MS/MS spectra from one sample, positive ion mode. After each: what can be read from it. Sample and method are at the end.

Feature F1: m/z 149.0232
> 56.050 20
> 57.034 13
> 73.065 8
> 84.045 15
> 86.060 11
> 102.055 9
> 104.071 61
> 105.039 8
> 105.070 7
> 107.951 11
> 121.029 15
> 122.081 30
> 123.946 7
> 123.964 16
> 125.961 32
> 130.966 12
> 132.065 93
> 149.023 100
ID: Small ions: 102.055 C4H8NO2+, 86.060 C4H8NO+, 84.045 C4H6NO+, 57.034 C3H5O+. RT 199 s.

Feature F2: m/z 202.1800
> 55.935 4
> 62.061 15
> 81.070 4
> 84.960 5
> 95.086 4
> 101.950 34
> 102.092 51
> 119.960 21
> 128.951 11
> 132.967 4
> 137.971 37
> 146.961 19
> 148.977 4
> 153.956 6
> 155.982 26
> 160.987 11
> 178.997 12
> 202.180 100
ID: Small ions: 102.092 C5H12NO+, 62.061 C2H8NO+. RT 185 s.

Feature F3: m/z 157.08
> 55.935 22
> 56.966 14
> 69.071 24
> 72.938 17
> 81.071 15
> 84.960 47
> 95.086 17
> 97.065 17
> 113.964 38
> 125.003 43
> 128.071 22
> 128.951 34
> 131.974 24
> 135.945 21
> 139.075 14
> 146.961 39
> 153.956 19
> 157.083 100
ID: Small ions: 95.086 C7H11+, 81.071 C6H9+, 69.071 C5H9+. RT 189 s.

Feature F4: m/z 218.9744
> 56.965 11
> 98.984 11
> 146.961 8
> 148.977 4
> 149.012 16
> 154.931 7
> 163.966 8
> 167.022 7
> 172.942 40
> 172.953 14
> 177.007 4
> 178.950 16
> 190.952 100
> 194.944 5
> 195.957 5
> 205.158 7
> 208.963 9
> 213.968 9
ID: Likely inorganic or metal-containing ion. (p = 0.80). RT 197 s.

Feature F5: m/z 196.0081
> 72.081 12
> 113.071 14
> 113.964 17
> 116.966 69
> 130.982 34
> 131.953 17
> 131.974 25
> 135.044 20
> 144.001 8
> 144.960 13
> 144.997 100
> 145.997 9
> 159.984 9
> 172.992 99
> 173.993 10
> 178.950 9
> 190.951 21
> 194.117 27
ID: No confident match or formula. RT 198 s.

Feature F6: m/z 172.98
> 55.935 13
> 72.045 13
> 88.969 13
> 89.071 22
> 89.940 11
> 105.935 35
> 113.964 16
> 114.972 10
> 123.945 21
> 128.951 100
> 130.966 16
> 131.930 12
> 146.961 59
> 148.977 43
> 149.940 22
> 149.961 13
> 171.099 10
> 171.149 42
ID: Likely inorganic or metal-containing ion. (p = 0.80). RT 195 s.

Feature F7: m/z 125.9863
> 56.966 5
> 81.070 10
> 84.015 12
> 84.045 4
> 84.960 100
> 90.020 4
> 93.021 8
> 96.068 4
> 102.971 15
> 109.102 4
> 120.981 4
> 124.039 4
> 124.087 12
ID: Not annotated. RT 195 s.

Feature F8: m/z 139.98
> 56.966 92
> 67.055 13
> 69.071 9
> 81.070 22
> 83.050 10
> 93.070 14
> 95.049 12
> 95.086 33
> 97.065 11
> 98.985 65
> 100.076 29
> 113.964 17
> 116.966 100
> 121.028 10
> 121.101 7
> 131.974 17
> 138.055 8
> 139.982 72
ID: No annotation. RT 200 s.

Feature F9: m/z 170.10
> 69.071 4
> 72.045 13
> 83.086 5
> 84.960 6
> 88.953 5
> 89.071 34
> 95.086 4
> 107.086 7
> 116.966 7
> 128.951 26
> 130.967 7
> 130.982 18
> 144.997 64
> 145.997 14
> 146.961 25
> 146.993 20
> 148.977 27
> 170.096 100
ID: Small ions: 107.086 C8H11+, 95.086 C7H11+, 89.071 C3H9N2O+, 83.086 C6H11+, 69.071 C5H9+. RT 199 s.

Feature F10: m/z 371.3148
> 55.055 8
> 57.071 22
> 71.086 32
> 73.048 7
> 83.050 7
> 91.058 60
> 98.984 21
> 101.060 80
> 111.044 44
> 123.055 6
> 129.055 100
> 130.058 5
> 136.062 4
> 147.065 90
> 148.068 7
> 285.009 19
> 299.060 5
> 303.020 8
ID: Small ions: 129.055 C6H9O3+, 123.055 C6H7N2O+, 111.044 C6H7O2+, 101.060 C5H9O2+, 83.050 C5H7O+, 71.086 C5H11+, 57.071 C4H9+. RT 190 s.

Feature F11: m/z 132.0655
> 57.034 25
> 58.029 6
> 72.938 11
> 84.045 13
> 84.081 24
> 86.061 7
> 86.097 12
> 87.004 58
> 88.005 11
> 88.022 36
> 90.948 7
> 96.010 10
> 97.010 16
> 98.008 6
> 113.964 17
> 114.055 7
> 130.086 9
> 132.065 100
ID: Small ions: 114.055 C5H8NO2+, 86.061 C4H8NO+, 84.081 C5H10N+, 84.045 C4H6NO+, 58.029 C2H4NO+. RT 185 s.

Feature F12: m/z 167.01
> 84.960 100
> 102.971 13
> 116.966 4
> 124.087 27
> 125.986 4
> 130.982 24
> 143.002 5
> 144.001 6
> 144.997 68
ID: Likely inorganic or metal-containing ion. (p = 0.80). RT 195 s.

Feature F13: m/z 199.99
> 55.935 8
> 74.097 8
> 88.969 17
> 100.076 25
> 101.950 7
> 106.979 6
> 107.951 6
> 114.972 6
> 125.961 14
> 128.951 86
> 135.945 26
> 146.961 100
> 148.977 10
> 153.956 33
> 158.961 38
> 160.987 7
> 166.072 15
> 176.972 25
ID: Likely inorganic or metal-containing ion. (p = 0.80). RT 183 s.

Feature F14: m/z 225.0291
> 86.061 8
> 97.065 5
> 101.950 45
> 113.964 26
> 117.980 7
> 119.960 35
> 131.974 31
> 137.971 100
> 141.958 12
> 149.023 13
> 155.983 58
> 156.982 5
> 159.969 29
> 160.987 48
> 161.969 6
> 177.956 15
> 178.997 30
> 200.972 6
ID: Likely inorganic or metal-containing ion. (p = 0.80). RT 189 s.

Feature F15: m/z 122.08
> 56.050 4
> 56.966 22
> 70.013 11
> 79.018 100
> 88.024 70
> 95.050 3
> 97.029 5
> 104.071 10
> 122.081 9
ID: Small ions: 104.071 C4H10NO2+. RT 197 s.

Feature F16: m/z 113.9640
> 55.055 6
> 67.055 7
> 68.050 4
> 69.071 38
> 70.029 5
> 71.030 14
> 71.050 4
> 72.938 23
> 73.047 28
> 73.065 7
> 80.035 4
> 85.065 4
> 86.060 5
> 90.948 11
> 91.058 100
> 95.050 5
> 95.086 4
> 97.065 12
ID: Unknown. RT 184 s.

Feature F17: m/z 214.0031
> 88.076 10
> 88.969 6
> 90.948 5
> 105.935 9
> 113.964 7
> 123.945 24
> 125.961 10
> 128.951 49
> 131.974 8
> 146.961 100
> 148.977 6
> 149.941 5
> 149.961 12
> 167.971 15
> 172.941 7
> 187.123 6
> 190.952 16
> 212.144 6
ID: Likely inorganic or metal-containing ion. (p = 0.80). RT 198 s.

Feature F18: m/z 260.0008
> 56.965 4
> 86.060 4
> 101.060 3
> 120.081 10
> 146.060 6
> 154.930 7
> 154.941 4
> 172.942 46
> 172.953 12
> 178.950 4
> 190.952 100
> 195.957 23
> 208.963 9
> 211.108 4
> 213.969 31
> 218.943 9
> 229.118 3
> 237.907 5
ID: Likely inorganic or metal-containing ion. (p = 0.80). RT 200 s.

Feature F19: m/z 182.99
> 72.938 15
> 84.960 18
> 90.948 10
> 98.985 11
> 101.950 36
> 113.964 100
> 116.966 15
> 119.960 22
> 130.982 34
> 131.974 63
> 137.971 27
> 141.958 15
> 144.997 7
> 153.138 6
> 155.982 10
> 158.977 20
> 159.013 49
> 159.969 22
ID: Likely inorganic or metal-containing ion. (p = 0.80). RT 184 s.

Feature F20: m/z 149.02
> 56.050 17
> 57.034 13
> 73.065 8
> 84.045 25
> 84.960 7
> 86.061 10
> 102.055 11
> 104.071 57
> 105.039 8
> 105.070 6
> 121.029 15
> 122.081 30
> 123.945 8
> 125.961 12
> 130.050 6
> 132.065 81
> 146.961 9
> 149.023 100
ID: Unknown. RT 187 s.

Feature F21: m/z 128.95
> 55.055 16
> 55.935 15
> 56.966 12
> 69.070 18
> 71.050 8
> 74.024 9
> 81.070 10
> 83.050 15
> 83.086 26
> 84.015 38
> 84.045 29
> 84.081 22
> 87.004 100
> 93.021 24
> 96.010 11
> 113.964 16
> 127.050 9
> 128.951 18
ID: Unassigned. RT 191 s.

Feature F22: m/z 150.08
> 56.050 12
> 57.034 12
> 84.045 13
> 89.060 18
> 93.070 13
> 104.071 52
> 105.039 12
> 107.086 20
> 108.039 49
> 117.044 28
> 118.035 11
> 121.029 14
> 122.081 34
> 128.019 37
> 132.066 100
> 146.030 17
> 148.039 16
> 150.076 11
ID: Small ions: 93.070 C7H9+, 84.045 C4H6NO+. RT 190 s.

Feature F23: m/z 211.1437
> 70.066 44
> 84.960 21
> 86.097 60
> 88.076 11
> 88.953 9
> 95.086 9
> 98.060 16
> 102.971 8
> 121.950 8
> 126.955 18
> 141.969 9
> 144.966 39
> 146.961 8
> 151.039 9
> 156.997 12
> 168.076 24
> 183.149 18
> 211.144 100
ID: Small ions: 98.060 C5H8NO+, 95.086 C7H11+, 88.076 C4H10NO+, 86.097 C5H12N+, 70.066 C4H8N+. RT 194 s.

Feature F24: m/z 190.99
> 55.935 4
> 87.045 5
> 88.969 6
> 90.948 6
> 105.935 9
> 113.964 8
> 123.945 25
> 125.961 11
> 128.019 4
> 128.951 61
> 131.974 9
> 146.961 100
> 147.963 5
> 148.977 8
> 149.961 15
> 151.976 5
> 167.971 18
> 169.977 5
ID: Likely inorganic or metal-containing ion. (p = 0.80). RT 188 s.

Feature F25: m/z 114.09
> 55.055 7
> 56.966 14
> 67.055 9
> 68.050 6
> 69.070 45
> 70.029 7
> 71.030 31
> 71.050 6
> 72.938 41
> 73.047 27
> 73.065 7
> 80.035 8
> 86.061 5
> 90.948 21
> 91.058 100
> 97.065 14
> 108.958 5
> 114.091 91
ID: Small ions: 97.065 C6H9O+, 86.061 C4H8NO+, 73.065 C4H9O+, 70.029 C3H4NO+, 69.070 C5H9+, 68.050 C4H6N+, 67.055 C5H7+. RT 195 s.

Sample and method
Organism: Nostoc punctiforme
Instrument: Q Exactive
Preparation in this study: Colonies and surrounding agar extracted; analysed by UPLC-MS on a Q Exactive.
Strain: ATCC 29133 (PCC 73102)
Medium: BG110 agar (no nitrogen)
Genotype: pks2 knockout
Extract: colony and surrounding agar
Title: Nostoc punctiforme ATCC 29133
